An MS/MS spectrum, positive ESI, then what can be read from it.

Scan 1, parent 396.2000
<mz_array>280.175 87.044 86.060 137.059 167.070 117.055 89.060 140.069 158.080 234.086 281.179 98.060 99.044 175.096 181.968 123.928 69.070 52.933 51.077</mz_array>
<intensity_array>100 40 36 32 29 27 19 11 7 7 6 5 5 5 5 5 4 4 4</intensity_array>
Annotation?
By mass alone: 117.055 C5H9O3+, 99.044 C5H7O2+, 89.060 C4H9O2+, 87.044 C4H7O2+, 86.060 C4H8NO+. Often a marker: 89.060 (polyethylene glycol unit); isomers are possible. It comes off at 1.7 min.

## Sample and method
Organism or sample type: Homo sapiens
Mass spectrometer: Q Exactive
Study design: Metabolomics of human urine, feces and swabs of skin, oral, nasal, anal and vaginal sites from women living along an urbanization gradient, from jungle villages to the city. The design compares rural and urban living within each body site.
Sample metadata: material: anal region; extract: ethanol-water (9:1); method: C18 positive ESI, Q Exactive; clinical group: healthy
Dataset: Amerindians UrbanizationGradient
